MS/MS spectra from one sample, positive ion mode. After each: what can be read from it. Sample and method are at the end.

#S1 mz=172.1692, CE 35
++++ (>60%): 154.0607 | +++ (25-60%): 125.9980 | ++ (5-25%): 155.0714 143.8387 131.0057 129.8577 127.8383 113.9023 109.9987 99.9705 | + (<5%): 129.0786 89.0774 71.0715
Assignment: Ion formula probably C10H22NO+. Some main peaks are unassigned, so the spectrum may be mixed. The spectrum may be mixed. RT = 21.7 min

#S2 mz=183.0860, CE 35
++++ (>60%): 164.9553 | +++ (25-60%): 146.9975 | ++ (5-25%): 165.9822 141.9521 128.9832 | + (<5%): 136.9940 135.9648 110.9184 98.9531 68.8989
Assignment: Ion formula probably C6H15O6+. This scan alone may not settle the call. Some main peaks are unassigned, so the spectrum may be mixed. The spectrum may be mixed. RT = 21.7 min

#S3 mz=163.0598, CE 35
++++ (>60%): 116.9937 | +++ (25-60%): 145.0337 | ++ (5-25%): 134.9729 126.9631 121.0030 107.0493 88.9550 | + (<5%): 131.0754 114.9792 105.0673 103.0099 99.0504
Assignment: Ion formula probably C6H11O5+. This scan alone may not settle the call. Some main peaks are unassigned, so the spectrum may be mixed. The spectrum may be mixed. RT = 21.4 min

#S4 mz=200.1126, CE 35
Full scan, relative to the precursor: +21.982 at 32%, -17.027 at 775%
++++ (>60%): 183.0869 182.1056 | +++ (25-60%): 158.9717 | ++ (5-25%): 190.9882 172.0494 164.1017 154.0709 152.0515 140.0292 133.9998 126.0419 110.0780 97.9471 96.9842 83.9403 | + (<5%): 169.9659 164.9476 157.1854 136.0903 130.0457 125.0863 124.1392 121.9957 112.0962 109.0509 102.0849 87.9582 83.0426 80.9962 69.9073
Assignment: Ion formula probably C6H18NO6+. RT = 21.8 min

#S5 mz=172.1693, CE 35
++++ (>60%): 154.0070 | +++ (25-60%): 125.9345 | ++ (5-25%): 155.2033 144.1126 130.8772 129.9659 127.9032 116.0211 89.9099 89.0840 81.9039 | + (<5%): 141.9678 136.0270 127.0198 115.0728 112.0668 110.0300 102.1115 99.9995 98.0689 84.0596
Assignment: Ion formula probably C10H22NO+. Some main peaks are unassigned, so the spectrum may be mixed. RT = 21.6 min

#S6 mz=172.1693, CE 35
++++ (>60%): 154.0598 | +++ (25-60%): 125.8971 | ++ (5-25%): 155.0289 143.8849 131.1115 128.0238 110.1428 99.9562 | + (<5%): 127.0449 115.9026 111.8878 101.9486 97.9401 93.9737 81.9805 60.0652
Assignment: Ion formula probably C10H22NO+. Some main peaks are unassigned, so the spectrum may be mixed. RT = 21.2 min

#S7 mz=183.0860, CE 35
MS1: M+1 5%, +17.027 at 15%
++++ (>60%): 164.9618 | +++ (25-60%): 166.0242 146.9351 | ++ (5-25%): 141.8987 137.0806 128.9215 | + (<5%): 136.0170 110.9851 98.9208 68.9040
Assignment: Ion formula probably C6H15O6+. Some main peaks are unassigned, so the spectrum may be mixed. RT = 21.3 min

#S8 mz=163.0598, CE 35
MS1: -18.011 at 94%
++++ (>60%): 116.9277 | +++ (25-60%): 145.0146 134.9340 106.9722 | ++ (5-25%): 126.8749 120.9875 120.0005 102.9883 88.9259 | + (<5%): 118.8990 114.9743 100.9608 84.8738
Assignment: Ion formula probably C6H11O5+. This scan alone may not settle the call. Some main peaks are unassigned, so the spectrum may be mixed. RT = 22.0 min

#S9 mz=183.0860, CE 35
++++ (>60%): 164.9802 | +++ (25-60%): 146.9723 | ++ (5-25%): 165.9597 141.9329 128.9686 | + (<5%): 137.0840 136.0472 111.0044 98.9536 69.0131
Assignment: Ion formula probably C6H15O6+. This scan alone may not settle the call. Some main peaks are unassigned, so the spectrum may be mixed. The spectrum may be mixed. RT = 21.7 min

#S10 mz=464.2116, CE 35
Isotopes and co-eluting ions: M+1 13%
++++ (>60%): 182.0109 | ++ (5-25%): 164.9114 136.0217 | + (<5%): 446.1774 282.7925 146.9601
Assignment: No confident formula. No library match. RT = 21.3 min

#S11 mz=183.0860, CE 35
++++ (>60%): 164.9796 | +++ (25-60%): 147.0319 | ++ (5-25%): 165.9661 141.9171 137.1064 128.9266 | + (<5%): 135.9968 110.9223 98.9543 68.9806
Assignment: Ion formula probably C6H15O6+. This scan alone may not settle the call. Some main peaks are unassigned, so the spectrum may be mixed. The spectrum may be mixed. RT = 21.3 min

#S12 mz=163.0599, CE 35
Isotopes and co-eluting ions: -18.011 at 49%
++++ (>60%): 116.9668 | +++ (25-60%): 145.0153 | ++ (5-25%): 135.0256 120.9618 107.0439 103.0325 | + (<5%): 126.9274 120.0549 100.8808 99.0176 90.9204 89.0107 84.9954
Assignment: Ion formula probably C6H11O5+. This scan alone may not settle the call. Some main peaks are unassigned, so the spectrum may be mixed. RT = 22.0 min

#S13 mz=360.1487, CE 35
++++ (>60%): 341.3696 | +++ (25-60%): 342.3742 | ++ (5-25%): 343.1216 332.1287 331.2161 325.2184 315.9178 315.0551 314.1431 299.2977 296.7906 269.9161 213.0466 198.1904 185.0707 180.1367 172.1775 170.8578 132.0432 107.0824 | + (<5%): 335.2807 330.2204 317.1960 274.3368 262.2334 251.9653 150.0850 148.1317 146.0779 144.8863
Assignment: Losses from the precursor: NH3 to 343.1216, CH2O2 to 314.1431. No confident formula. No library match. RT = 21.9 min

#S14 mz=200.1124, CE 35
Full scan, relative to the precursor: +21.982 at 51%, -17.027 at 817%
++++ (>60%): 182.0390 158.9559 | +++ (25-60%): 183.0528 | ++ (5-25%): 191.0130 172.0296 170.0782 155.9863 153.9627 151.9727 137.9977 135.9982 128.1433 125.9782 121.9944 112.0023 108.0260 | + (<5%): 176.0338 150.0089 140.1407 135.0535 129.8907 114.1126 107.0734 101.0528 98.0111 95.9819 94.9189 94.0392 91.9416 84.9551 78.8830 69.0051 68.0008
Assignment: Ion formula probably C6H18NO6+. Another ion of the same compound would help confirm this. Some main peaks are unassigned, so the spectrum may be mixed. RT = 21.8 min

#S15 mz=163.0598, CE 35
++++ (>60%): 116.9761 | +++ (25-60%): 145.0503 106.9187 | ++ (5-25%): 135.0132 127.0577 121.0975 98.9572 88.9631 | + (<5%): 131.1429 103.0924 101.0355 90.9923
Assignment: Ion formula probably C6H11O5+. Some main peaks are unassigned, so the spectrum may be mixed. The spectrum may be mixed. RT = 21.4 min

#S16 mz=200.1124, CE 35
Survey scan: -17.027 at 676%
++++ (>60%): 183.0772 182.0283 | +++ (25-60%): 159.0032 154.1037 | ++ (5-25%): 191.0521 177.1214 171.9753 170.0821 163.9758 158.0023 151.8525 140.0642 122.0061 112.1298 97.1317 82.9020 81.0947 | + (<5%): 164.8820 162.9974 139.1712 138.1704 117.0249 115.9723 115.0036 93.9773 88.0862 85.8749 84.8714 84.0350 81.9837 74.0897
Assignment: Ion formula probably C6H18NO6+. Another ion of the same compound would help confirm this. Some main peaks are unassigned, so the spectrum may be mixed. RT = 21.3 min

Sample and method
Listed for the study as a whole: Petroselinum crispum, blank sample
Instrument: LTQ-FT (Thermo Fisher Scientific)
Sample metadata: tissue: shoot; treatment: greenhouse grown, 34S labeled; organism: Petroselinum crispum; cultivar: Paramount
Project: LC-MS analysis of parsley
